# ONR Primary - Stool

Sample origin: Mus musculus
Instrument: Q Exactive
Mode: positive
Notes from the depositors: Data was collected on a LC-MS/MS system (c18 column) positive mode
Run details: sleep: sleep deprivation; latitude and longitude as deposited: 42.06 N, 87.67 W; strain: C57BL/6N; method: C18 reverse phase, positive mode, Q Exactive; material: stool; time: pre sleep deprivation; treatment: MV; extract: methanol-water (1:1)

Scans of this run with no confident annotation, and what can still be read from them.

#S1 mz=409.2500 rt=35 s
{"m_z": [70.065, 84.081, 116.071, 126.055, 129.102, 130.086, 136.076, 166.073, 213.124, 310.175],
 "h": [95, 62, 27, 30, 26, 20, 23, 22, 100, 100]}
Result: Fragments with one fitting formula: 136.076 C8H10NO+, 130.086 C6H12NO2+, 129.102 C6H13N2O+, 126.055 C6H8NO2+, 116.071 C5H10NO2+, 84.081 C5H10N+, 70.065 C4H8N+.

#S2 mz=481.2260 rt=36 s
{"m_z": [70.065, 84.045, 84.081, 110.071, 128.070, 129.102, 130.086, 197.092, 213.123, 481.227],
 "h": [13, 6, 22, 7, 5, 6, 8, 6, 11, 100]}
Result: C20H34N4NaO8+; most likely C20H34N4O8 as [M+Na]+. No structure assigned. Another ion of the same compound would help confirm this. Confidence 0.83.
Assigned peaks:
70.065: C4H8N+
84.045: C4H6NO+
84.081: C5H10N+
110.071: C5H8N3+
128.070: C6H10NO2+
129.102: C6H13N2O+
130.086: C6H12NO2+
197.092: C9H13N2O3+
213.123: C10H17N2O3+
481.227: precursor

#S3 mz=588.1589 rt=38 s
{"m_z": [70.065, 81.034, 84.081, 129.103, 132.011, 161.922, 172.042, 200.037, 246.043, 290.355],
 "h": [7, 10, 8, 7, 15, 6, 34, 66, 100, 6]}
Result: Fragments with one fitting formula: 129.103 C6H13N2O+, 84.081 C5H10N+, 81.034 C5H5O+, 70.065 C4H8N+.

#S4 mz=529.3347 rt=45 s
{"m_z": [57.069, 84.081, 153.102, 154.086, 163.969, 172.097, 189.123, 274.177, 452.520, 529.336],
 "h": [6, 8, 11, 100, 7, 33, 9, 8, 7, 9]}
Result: Fragments with one fitting formula: 172.097 C8H14NO3+, 154.086 C8H12NO2+, 153.102 C8H13N2O+, 84.081 C5H10N+, 57.069 C4H9+.

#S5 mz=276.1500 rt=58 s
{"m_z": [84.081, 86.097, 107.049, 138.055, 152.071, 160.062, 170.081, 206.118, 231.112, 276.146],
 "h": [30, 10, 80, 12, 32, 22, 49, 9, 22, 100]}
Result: Fragments with one fitting formula: 86.097 C5H12N+, 84.081 C5H10N+.

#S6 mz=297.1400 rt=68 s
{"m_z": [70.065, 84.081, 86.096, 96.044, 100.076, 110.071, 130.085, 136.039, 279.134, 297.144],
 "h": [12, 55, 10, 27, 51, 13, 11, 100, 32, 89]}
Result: Fragments with one fitting formula: 110.071 C5H8N3+, 100.076 C5H10NO+, 96.044 C5H6NO+, 86.096 C5H12N+, 84.081 C5H10N+, 70.065 C4H8N+.

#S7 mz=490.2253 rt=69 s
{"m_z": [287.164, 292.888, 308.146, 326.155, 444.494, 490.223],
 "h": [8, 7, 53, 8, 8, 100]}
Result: Tentative formulas, best first: C26H36NO6S+ 0.37.

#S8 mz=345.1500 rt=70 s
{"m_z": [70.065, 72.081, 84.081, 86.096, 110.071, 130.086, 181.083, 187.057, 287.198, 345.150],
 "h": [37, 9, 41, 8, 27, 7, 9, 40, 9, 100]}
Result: Fragments with one fitting formula: 130.086 C6H12NO2+, 110.071 C5H8N3+, 86.096 C5H12N+, 84.081 C5H10N+, 72.081 C4H10N+, 70.065 C4H8N+.

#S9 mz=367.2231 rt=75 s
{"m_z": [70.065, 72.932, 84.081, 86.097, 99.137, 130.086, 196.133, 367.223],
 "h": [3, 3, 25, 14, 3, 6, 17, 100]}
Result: Tentative formulas, best first: C19H31N2O5+ 0.35. Fragments with one fitting formula: 130.086 C6H12NO2+, 86.097 C5H12N+, 84.081 C5H10N+, 70.065 C4H8N+.

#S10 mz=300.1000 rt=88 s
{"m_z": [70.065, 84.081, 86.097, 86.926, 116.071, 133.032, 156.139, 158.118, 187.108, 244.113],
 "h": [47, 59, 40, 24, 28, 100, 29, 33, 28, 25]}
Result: Fragments with one fitting formula: 156.139 C9H18NO+, 116.071 C5H10NO2+, 86.097 C5H12N+, 84.081 C5H10N+, 70.065 C4H8N+.

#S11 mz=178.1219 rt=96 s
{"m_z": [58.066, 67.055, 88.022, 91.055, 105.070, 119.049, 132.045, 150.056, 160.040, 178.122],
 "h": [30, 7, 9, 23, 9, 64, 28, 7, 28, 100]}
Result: C11H16NO+; most likely C11H15NO as [M+H]+. No structure assigned. Confidence 0.75.
Assigned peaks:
58.066: C3H8N+
67.055: C5H7+
91.055: C7H7+ (loss of C4H9NO)
105.070: C8H9+ (loss of C3H7NO)
119.049: C8H7O+ (loss of C3H9N)
178.122: precursor

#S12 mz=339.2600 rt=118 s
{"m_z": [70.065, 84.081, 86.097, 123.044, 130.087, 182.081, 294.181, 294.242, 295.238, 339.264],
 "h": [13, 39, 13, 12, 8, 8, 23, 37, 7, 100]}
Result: Fragments with one fitting formula: 130.087 C6H12NO2+, 123.044 C7H7O2+, 86.097 C5H12N+, 84.081 C5H10N+, 70.065 C4H8N+.

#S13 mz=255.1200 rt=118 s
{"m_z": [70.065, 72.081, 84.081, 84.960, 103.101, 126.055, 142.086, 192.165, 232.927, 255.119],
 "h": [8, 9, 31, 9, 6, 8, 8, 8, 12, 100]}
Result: Fragments with one fitting formula: 84.081 C5H10N+, 72.081 C4H10N+, 70.065 C4H8N+.

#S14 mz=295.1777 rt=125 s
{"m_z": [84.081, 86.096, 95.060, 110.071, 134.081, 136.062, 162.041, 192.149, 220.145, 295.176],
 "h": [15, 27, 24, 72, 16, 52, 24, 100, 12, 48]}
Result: Ion formula probably C14H23N4O3+. Confidence 0.70.
Assigned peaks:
84.081: C5H10N+
86.096: C5H12N+
95.060: C5H7N2+
110.071: C5H8N3+
134.081: C5H12NO3+
192.149: C11H18N3+
220.145: C12H18N3O+ (loss of C2H5NO2)
295.176: precursor

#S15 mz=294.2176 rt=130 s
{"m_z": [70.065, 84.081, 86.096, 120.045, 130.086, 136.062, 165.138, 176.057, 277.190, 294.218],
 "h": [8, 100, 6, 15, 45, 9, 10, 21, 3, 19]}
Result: Ion formula probably C16H28N3O2+. Confidence 0.76.
Assigned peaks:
70.065: C4H8N+
84.081: C5H10N+
86.096: C5H12N+
120.045: C7H6NO+
130.086: C6H12NO2+
165.138: C10H17N2+
294.218: precursor

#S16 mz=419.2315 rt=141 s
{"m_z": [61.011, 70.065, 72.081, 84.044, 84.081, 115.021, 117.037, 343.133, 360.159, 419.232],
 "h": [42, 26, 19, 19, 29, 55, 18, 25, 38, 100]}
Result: C18H35N4O5S+; most likely C18H34N4O5S as [M+H]+. No structure assigned. A better scan would help confirm this. Confidence 0.84.
Assigned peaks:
61.011: C2H5S+
70.065: C4H8N+
72.081: C4H10N+
84.044: C4H6NO+
84.081: C5H10N+
115.021: C5H7OS+
117.037: C5H9OS+
360.159: C15H26N3O5S+ (loss of C3H9N)
419.232: precursor
Possible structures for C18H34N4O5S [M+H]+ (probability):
CSCCC(NC(=O)C(N)C(C)C)C(=O)NC(C)C(=O)NC(C(=O)O)C(C)C (in silico) (0.16)
not listed (0.84)

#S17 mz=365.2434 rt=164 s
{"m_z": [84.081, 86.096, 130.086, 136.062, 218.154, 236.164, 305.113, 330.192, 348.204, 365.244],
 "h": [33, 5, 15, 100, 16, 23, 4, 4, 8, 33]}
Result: Tentative formulas, best first: C19H30N6Na+ 0.34. Fragments with one fitting formula: 136.062 C5H6N5+, 130.086 C6H12NO2+, 86.096 C5H12N+, 84.081 C5H10N+.

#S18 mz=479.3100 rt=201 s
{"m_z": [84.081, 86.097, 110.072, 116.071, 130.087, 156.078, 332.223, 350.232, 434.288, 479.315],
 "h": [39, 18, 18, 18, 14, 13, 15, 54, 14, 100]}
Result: Mass differences fit CH3NO to 434.288. Fragments with one fitting formula: 130.087 C6H12NO2+, 116.071 C5H10NO2+, 110.072 C5H8N3+, 86.097 C5H12N+, 84.081 C5H10N+.

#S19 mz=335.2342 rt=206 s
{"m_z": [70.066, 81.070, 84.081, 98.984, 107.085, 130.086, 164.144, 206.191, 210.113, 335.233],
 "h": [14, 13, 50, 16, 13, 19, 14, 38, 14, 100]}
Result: Fragments with one fitting formula: 164.144 C11H18N+, 130.086 C6H12NO2+, 107.085 C8H11+, 84.081 C5H10N+, 81.070 C6H9+, 70.066 C4H8N+.

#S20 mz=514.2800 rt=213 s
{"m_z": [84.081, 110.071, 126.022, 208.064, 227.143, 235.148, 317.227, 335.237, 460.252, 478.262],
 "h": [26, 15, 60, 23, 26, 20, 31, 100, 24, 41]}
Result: [M+H]+ of C26H43NO7S; best candidate, uncertain: 7-oxo-taurodeoxycholate, CC(CCC(=O)NCCS(=O)(=O)O)C1CCC2C3C(=O)CC4CC(O)CCC4(C)C3CC(O)C12C. Confidence 0.53.
Assigned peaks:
84.081: C5H10N+
126.022: C2H8NO3S+
208.064: C7H14NO4S+
227.143: C16H19O+
235.148: C18H19+
317.227: C24H29+
335.237: C24H31O+
460.252: C26H38NO4S+ (loss of 3 H2O)
478.262: C26H40NO5S+ (loss of 2 H2O)
Possible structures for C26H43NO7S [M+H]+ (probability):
7-oxo-taurodeoxycholate, CC(CCC(=O)NCCS(=O)(=O)O)C1CCC2C3C(=O)CC4CC(O)CCC4(C)C3CC(O)C12C (0.53)
not listed (0.47)

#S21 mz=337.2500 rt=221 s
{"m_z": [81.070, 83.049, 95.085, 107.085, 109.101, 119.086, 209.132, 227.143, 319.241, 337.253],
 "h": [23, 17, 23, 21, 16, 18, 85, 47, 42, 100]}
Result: Mass differences fit H2O to 319.241. Fragments with one fitting formula: 119.086 C9H11+, 109.101 C8H13+, 107.085 C8H11+, 95.085 C7H11+, 83.049 C5H7O+, 81.070 C6H9+.

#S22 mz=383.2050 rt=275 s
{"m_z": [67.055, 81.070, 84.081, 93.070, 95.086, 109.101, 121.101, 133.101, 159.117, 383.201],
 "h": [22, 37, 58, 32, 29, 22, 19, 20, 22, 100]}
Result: Tentative formulas, best first: C14H32N4O6P+ 0.10. Fragments with one fitting formula: 159.117 C12H15+, 133.101 C10H13+, 121.101 C9H13+, 109.101 C8H13+, 95.086 C7H11+, 93.070 C7H9+, 84.081 C5H10N+, 81.070 C6H9+, 67.055 C5H7+.

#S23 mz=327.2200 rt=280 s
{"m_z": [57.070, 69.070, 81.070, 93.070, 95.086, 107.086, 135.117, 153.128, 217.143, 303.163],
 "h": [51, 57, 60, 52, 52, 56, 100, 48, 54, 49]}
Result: Fragments with one fitting formula: 153.128 C10H17O+, 135.117 C10H15+, 107.086 C8H11+, 95.086 C7H11+, 93.070 C7H9+, 81.070 C6H9+, 69.070 C5H9+, 57.070 C4H9+.

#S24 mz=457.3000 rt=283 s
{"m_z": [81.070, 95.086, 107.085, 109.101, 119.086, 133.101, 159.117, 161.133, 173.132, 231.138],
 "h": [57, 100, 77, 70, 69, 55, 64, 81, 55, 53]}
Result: Fragments with one fitting formula: 173.132 C13H17+, 161.133 C12H17+, 159.117 C12H15+, 133.101 C10H13+, 119.086 C9H11+, 109.101 C8H13+, 107.085 C8H11+, 95.086 C7H11+, 81.070 C6H9+.

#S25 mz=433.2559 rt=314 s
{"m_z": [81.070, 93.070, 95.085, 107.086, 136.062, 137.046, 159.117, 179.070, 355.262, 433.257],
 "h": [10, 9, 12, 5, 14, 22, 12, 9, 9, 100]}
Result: Fragments with one fitting formula: 159.117 C12H15+, 137.046 C5H5N4O+, 136.062 C5H6N5+, 107.086 C8H11+, 95.085 C7H11+, 93.070 C7H9+, 81.070 C6H9+.

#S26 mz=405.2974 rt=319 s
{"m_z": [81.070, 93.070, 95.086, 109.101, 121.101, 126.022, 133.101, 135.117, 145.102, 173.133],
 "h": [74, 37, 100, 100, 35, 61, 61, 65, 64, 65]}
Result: Tentatively COC(=O)CCC(C)C1CCC2C3CC(=O)C4CC(O)CCC4(C)C3CCC12C or a related isomer (C25H40O4, [M+H]+). A better scan would help confirm this. Confidence 0.52.
Assigned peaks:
81.070: C6H9+
93.070: C7H9+
95.086: C7H11+
109.101: C8H13+
121.101: C9H13+
133.101: C10H13+
135.117: C10H15+
145.102: C11H13+
173.133: C13H17+
Possible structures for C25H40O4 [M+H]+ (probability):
COC(=O)CCC(C)C1CCC2C3C(=O)CC4CC(O)CCC4(C)C3CCC12C (0.15)
COC(=O)CCC(C)C1CCC2C3CC(=O)C4CC(O)CCC4(C)C3CCC12C (0.05)
not listed (0.80)

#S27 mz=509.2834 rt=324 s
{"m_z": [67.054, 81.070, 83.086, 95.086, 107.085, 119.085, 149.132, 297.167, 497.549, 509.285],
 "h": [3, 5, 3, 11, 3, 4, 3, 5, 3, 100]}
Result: Tentative formulas, best first: C30H41N2O3S+ 0.19; C24H42N2NaO8+ 0.09. Fragments with one fitting formula: 149.132 C11H17+, 119.085 C9H11+, 107.085 C8H11+, 95.086 C7H11+, 83.086 C6H11+, 81.070 C6H9+, 67.054 C5H7+.

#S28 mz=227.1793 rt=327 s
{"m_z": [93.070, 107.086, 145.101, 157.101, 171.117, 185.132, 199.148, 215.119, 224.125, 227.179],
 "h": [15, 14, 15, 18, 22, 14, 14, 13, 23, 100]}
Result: The ion is C17H23+. Confidence 0.91.
Assigned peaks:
93.070: C7H9+
107.086: C8H11+
145.101: C11H13+ (loss of C6H10)
157.101: C12H13+ (loss of C5H10)
171.117: C13H15+ (loss of C4H8)
185.132: C14H17+ (loss of C3H6)
199.148: C15H19+ (loss of C2H4)
227.179: precursor

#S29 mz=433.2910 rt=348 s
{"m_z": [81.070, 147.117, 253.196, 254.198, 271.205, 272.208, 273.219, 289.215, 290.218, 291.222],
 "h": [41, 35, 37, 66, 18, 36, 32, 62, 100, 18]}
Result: Fragments with one fitting formula: 147.117 C11H15+, 81.070 C6H9+.

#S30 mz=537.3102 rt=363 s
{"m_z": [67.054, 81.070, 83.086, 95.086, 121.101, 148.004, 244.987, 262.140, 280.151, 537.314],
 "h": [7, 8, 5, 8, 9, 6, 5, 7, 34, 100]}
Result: Fragments with one fitting formula: 121.101 C9H13+, 95.086 C7H11+, 83.086 C6H11+, 81.070 C6H9+, 67.054 C5H7+.
